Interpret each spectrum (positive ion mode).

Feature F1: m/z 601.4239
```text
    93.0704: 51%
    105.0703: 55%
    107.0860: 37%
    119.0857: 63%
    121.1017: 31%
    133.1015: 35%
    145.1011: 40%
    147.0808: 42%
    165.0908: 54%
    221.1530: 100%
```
The ion is C40H57O4+. Class: Prenol lipids. (p = 0.98). Energy setting: 27.5.
Peaks: 93.0704: C7H9+; 105.0703: C8H9+; 107.0860: C8H11+; 119.0857: C9H11+; 121.1017: C9H13+; 133.1015: C10H13+; 145.1011: C11H13+; 147.0808: C10H11O+; 165.0908: C10H13O2+

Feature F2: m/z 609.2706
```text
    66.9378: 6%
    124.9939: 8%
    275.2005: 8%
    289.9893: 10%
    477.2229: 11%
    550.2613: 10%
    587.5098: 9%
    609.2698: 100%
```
Best ion formula, uncertain: C35H37N4O6+. Energy setting: 27.5.

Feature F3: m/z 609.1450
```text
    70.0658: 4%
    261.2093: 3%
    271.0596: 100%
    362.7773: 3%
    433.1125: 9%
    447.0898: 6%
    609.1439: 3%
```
Likely formula C27H28O16 ([M+H]+, ion C27H29O16+). Energy setting: 27.5.

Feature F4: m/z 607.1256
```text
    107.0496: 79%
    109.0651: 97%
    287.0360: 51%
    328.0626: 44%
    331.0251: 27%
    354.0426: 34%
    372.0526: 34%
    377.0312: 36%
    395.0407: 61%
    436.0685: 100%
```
Small ions: 109.0651 C7H9O+, 107.0496 C7H7O+. Energy setting: 27.5.

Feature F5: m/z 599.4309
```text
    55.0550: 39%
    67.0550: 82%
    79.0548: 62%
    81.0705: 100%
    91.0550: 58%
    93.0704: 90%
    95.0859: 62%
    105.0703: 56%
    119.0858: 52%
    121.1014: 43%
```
Small ions: 121.1014 C9H13+, 119.0858 C9H11+, 105.0703 C8H9+, 95.0859 C7H11+, 93.0704 C7H9+, 91.0550 C7H7+, 81.0705 C6H9+, 79.0548 C6H7+. Commonly read as 91.0550 (benzyl or tropylium), though other structures fit. Energy setting: 27.5.

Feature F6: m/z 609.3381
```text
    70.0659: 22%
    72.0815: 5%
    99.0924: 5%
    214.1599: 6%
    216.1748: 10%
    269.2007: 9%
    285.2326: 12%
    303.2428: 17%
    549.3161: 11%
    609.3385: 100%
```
Neutral losses: C12H20O10 to 285.2326. Small ions: 99.0924 C5H11N2+, 72.0815 C4H10N+. Energy setting: 27.5.

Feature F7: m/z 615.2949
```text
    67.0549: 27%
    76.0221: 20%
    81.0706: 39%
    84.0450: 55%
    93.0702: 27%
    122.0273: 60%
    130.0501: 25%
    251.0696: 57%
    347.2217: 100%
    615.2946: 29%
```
Small ions: 130.0501 C5H8NO3+, 93.0702 C7H9+, 84.0450 C4H6NO+, 81.0706 C6H9+, 67.0549 C5H7+. Commonly read as 84.0450 (glutamate or glutamine fragment), though other structures fit. Energy setting: 27.5.

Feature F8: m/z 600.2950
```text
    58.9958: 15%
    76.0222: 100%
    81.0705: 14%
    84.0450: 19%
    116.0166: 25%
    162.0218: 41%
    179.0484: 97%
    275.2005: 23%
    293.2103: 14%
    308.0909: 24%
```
Best ion formula, uncertain: C28H46N3O9S+. Class: Carboxylic acids and derivatives. (p = 0.86). Energy setting: 27.5.
Peaks: 58.9958: C2H3S+; 76.0222: C2H6NS+; 81.0705: C6H9+; 84.0450: C4H6NO+; 116.0166: C4H6NOS+; 162.0218: C5H8NO3S+; 179.0484: C5H11N2O3S+; 275.2005: C18H27O2+; 293.2103: C16H27N3O2+•; 308.0909: C10H18N3O6S+

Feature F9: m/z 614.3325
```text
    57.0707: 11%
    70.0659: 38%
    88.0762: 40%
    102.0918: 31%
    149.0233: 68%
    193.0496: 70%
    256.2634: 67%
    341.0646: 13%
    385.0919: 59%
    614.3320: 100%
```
Ranked ion formulas (unconfirmed): C34H48NO9+, score 0.72. Assuming C34H48NO9+: main product ions: 385.0919 C20H17O8+, 256.2634 C16H34NO+, 193.0496 C10H9O4+, 149.0233 C8H5O3+, 57.0707 C4H9+. Energy setting: 27.5.

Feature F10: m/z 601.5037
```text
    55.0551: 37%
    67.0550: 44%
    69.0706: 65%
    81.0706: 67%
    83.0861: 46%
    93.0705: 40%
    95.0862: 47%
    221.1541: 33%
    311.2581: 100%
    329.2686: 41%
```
Best ion formula, uncertain: C35H69O7+. Energy setting: 27.5.
Peaks: 55.0551: C4H7+; 67.0550: C5H7+; 69.0706: C5H9+; 81.0706: C6H9+; 83.0861: C6H11+; 93.0705: C7H9+; 95.0862: C7H11+; 221.1541: C14H21O2+; 311.2581: C19H35O3+; 329.2686: C19H37O4+

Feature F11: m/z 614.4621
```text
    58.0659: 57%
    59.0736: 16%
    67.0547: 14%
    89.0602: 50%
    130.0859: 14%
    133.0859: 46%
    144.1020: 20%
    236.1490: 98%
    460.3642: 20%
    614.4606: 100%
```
Best ion formula, uncertain: C34H64NO8+. (p = 0.85). Energy setting: 27.5.
Peaks: 58.0659: C3H8N+; 67.0547: C5H7+; 130.0859: C6H12NO2+; 144.1020: C7H14NO2+; 236.1490: C10H22NO5+; 460.3642: C25H50NO6+; 614.4606: precursor

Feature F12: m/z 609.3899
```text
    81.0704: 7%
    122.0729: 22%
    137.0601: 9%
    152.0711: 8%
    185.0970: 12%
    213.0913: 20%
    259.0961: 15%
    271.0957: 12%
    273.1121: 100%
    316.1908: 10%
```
[M+H]+ of C36H52N2O6; a weak lead is COc1cc(CNC(=O)CCCCC=CC(C)C)ccc1Oc1cc(CNC(=O)CCCCC=CC(C)C)cc(OC)c1O or something close to it. (p = 0.51). Energy setting: 27.5.
Peaks: 81.0704: C6H9+; 122.0729: C8H10O+•; 137.0601: C8H9O2+; 152.0711: C8H10NO2+; 185.0970: C13H13O+; 213.0913: C14H13O2+; 273.1121: C16H17O4+; 316.1908: C19H26NO3+
Candidates for C36H52N2O6 [M+H]+, with the chance of each: COc1cc(CNC(=O)CCCCC=CC(C)C)ccc1Oc1cc(CNC(=O)CCCCC=CC(C)C)cc(OC)c1O (21%); not listed (79%)

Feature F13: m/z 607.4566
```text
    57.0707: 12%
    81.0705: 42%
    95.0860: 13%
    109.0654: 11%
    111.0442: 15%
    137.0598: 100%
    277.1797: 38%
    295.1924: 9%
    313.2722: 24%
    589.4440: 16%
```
Best ion formula, uncertain: C36H63O7+. (p = 0.79). Energy setting: 27.5.
Peaks: 57.0707: C4H9+; 81.0705: C6H9+; 95.0860: C7H11+; 109.0654: C7H9O+; 111.0442: C6H7O2+; 137.0598: C8H9O2+; 277.1797: C17H25O3+

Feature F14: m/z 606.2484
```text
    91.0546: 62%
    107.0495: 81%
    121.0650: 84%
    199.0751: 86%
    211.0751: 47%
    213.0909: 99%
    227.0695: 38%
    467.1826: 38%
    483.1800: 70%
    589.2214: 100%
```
Small ions: 121.0650 C8H9O+, 107.0495 C7H7O+, 91.0546 C7H7+. Commonly read as 91.0546 (benzyl or tropylium), though other structures fit. Ranked ion formulas (unconfirmed): C29H40N3O9S+, score 0.48. Energy setting: 27.5.

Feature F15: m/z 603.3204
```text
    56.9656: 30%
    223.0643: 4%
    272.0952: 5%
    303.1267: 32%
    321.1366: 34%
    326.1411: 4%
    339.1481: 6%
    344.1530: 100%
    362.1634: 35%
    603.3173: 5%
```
Ranked ion formulas (unconfirmed): C31H47N4O6S+, score 0.09. Energy setting: 27.5.

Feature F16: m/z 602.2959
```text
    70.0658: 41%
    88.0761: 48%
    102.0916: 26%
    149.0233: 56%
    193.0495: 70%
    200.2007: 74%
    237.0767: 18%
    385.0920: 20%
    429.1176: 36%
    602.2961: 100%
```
Small ions: 149.0233 C8H5O3+, 102.0916 C5H12NO+, 88.0761 C4H10NO+, 70.0658 C4H8N+. Commonly read as 149.0233 (phthalate), 70.0658 (proline immonium), though other structures fit. Energy setting: 27.5.

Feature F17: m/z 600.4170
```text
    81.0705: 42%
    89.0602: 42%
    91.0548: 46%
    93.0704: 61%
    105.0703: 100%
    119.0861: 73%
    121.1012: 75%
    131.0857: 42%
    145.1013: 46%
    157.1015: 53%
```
Small ions: 157.1015 C12H13+, 145.1013 C11H13+, 131.0857 C10H11+, 121.1012 C9H13+, 119.0861 C9H11+, 105.0703 C8H9+, 93.0704 C7H9+, 91.0548 C7H7+, 89.0602 C4H9O2+, 81.0705 C6H9+. Commonly read as 91.0548 (benzyl or tropylium), 89.0602 (polyethylene glycol unit), though other structures fit. Energy setting: 27.5.

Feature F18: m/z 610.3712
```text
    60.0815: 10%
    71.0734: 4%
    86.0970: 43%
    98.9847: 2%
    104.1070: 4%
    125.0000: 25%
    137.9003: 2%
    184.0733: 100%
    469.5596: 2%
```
A weak lead: PC 21:1;O2, C29H56NO10P, [M+H]+. (p = 0.97). Energy setting: 27.5.
Peaks: 60.0815: C3H10N+; 86.0970: C5H12N+; 125.0000: C2H6O4P+; 184.0733: C5H15NO4P+

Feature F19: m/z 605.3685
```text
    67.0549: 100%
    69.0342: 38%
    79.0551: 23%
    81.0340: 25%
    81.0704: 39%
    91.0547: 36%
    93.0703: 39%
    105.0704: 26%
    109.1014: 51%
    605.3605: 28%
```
Small ions: 109.1014 C8H13+, 105.0704 C8H9+, 93.0703 C7H9+, 91.0547 C7H7+, 81.0704 C6H9+, 81.0340 C5H5O+. Commonly read as 91.0547 (benzyl or tropylium), though other structures fit. Energy setting: 27.5.

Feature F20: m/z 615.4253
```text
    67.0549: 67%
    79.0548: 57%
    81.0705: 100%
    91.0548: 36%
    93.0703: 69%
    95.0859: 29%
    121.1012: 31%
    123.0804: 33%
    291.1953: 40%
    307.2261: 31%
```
Small ions: 123.0804 C8H11O+, 121.1012 C9H13+, 95.0859 C7H11+, 93.0703 C7H9+, 91.0548 C7H7+, 81.0705 C6H9+, 79.0548 C6H7+. Commonly read as 91.0548 (benzyl or tropylium), though other structures fit. Energy setting: 27.5.

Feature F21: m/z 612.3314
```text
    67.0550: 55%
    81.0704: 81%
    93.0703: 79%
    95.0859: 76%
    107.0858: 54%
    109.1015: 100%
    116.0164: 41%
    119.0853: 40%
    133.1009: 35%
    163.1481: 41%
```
Small ions: 163.1481 C12H19+, 119.0853 C9H11+, 109.1015 C8H13+, 107.0858 C8H11+, 95.0859 C7H11+, 93.0703 C7H9+, 81.0704 C6H9+. Energy setting: 27.5.

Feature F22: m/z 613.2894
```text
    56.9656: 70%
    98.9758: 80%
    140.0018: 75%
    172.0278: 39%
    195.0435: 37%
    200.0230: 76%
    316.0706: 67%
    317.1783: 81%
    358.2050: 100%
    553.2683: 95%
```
Not annotated. Energy setting: 27.5.

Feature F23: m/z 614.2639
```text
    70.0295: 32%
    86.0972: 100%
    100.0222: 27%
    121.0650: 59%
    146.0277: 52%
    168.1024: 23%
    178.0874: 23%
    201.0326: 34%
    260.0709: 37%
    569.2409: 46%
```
Small ions: 168.1024 C9H14NO2+, 121.0650 C8H9O+, 86.0972 C5H12N+. Commonly read as 86.0972 (leucine or isoleucine immonium), though other structures fit. Energy setting: 27.5.

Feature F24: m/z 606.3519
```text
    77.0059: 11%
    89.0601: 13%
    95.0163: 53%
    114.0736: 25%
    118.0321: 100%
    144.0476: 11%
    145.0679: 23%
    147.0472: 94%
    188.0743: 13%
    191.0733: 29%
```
Small ions: 89.0601 C4H9O2+. Energy setting: 27.5.

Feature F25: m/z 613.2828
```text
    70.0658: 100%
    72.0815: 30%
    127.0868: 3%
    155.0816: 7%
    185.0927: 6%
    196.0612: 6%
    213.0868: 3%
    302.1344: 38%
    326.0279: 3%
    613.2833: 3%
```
Small ions: 155.0816 C7H11N2O2+, 72.0815 C4H10N+, 70.0658 C4H8N+. Commonly read as 70.0658 (proline immonium), though other structures fit. Energy setting: 27.5.

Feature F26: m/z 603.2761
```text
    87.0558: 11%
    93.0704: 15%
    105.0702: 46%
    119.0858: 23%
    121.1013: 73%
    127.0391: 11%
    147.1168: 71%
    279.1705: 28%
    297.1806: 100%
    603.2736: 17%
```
Neutral losses: C12H20O10 to 279.1705. Small ions: 147.1168 C11H15+, 127.0391 C6H7O3+, 121.1013 C9H13+, 119.0858 C9H11+, 105.0702 C8H9+, 93.0704 C7H9+, 87.0558 C3H7N2O+. Energy setting: 27.5.

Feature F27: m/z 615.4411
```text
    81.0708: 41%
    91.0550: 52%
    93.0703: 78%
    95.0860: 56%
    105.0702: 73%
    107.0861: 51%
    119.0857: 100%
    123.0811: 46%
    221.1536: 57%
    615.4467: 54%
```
Small ions: 123.0811 C8H11O+, 119.0857 C9H11+, 107.0861 C8H11+, 105.0702 C8H9+, 95.0860 C7H11+, 93.0703 C7H9+. Energy setting: 27.5.

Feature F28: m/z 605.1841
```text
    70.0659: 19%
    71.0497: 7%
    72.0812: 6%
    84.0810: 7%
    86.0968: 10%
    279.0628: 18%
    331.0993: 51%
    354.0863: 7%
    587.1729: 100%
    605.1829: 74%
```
Small ions: 86.0968 C5H12N+, 84.0810 C5H10N+, 72.0812 C4H10N+, 71.0497 C4H7O+. Energy setting: 27.5.

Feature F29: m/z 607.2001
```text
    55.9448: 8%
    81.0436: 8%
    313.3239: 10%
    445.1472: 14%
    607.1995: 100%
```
Best ion formula, uncertain: C27H36NaO14+. Energy setting: 27.5.

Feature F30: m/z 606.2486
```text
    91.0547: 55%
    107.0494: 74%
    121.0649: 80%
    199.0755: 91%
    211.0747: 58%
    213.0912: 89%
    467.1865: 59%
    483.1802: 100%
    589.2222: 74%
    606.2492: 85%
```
Small ions: 121.0649 C8H9O+, 107.0494 C7H7O+, 91.0547 C7H7+. Commonly read as 91.0547 (benzyl or tropylium), though other structures fit. Ranked ion formulas (unconfirmed): C29H40N3O9S+, score 0.10. Energy setting: 27.5.

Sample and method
Species named by the depositors: Marchantia polymorpha
Acquired on: Q Exactive
Study: Reference metabolome of Marchantia polymorpha, several tissues, redundant spectra removed
